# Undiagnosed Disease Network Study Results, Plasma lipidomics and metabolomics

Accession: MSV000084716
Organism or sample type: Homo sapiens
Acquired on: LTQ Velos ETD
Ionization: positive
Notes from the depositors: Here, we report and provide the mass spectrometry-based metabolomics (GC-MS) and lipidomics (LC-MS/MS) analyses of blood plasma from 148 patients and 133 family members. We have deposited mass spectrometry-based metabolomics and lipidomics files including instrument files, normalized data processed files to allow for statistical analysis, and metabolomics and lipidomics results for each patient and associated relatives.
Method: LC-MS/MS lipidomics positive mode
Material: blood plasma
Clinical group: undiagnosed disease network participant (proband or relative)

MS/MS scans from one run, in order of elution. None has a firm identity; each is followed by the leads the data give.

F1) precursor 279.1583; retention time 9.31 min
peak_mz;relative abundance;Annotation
149.023;100;C8H5O3+
Interpretation: Likely formula C16H22O4 ([M+H]+, ion C16H23O4+).
Structure candidates for C16H22O4 [M+H]+, most likely first: Dibutyl phthalate, CCCCOC(=O)c1ccccc1C(=O)OCCCC, p=0.30; Diisobutyl phthalate, CC(C)COC(=O)c1ccccc1C(=O)OCC(C)C, p=0.06; Octyl hydrogen phthalate, CCCCCCCCOC(=O)c1ccccc1C(=O)O, p=0.05; other, p=0.59

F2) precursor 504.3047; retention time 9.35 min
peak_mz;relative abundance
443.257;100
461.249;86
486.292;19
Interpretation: Ion formula C23H48NNaO7P+; adduct and structure open. A better scan would help confirm this.

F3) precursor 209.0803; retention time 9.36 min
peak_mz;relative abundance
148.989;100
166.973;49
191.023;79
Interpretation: Tentative composition C11H13O4+. A better scan would help confirm this. Much of the strong signal is not assigned to this ion.
